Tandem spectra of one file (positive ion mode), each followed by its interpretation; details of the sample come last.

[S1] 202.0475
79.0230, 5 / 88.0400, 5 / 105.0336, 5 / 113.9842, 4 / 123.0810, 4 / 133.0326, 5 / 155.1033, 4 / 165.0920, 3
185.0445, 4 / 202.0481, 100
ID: Best ion formula, uncertain: C9H9NNaO3+. This ion alone may not settle the call. RT 2.3 min.

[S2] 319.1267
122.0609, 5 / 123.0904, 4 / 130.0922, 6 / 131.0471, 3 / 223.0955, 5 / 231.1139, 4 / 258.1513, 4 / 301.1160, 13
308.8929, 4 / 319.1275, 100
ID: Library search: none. No confident formula. Losses from the precursor: H2O to 301.1160. RT 2.7 min.

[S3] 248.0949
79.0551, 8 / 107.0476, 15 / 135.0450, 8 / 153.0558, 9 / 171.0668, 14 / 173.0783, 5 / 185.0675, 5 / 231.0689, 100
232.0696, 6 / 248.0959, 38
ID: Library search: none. No confident formula. Losses from the precursor: NH3 to 231.0689. Low-mass fragments fit 79.0551 C6H7+. RT 2.1 min.

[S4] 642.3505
133.0866, 20 = C6H13O3+ / 213.1629, 26 = C16H21+ / 412.2802, 100 = C23H40O6+• / 413.2869, 46 = C23H41O6+ / 430.2966, 99 = C26H40NO4+ / 431.2888, 24 / 448.3030, 44 = C26H42NO5+ (C6H10O7 lost) / 466.3176, 32 = C26H44NO6+ (C6H8O6 lost)
624.3409, 19 / 642.3476, 22 = C32H52NO12+ precursor
ID: Best ion formula, uncertain: C32H52NO12+. Class: Steroids and steroid derivatives. (p = 0.69). RT 3.5 min.
Structure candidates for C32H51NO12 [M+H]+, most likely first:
CC(CCC(=O)NCC(=O)O)C1CCC2C3C(O)CC4CC(OC5OC(C(=O)O)C(O)C(O)C5O)CCC4(C)C3CC(O)C12C, p=0.38
CC(CCC(=O)NCC(=O)O)C1CCC2C3CCC4CC(OC5OC(C(=O)O)C(O)C(O)C5O)CC(O)C4(C)C3CC(O)C12C, p=0.03
something else, p=0.59

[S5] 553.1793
266.1024, 3 / 271.0315, 5 = C11H8N2NaO5+ / 281.0957, 5 / 283.1161, 32 / 285.1236, 2 / 287.1869, 3 / 288.0834, 100 = C13H15NNaO5+ / 289.0865, 11
290.0862, 2 / 490.2651, 3
ID: [2M+Na]+ of C13H15NO5, probably N-Phenylacetylglutamic acid, O=C(O)CCC(NC(=O)Cc1ccccc1)C(=O)O. Class: Carboxylic acids and derivatives. This ion alone may not settle the call. (p = 0.77). RT 2.7 min.

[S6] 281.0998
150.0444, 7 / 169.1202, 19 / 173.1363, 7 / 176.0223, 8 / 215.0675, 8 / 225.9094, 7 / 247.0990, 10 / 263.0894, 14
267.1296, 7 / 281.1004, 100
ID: Best ion formula, uncertain: C12H18NaO6+. RT 3.3 min.

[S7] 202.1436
97.0996, 8 / 114.1284, 100 = C7H16N+ (C3H4O3 lost) / 156.1396, 40 / 160.1358, 28 / 161.1337, 6 / 172.0846, 7 / 174.9848, 5 / 182.0836, 6
202.1441, 28 = C10H20NO3+ precursor
ID: Best ion formula, uncertain: C10H20NO3+. This spectrum alone may not be enough to confirm it. (p = 0.72). RT 3.8 min.
Structure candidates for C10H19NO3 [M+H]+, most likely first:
N-Acetylaminooctanoic acid, CCCCCCC(NC(C)=O)C(=O)O, p=0.45
something else, p=0.55

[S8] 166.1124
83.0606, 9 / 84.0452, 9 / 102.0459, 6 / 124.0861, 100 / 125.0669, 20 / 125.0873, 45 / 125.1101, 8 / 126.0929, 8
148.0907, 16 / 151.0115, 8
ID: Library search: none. No confident formula. RT 10.5 min.

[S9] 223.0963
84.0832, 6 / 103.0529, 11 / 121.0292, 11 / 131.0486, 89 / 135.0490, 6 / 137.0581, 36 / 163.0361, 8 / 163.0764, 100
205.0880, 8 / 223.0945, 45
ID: Best ion formula, uncertain: C12H15O4+. This ion alone may not settle the call. RT 2.7 min.

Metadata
Species: Homo sapiens
MS platform: maXis impact HD
Method: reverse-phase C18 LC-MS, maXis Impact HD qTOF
Extract: 90% ethanol-water
Material: stool (fecal swab)
Project: American Gut Phase 1 - Metabolomics
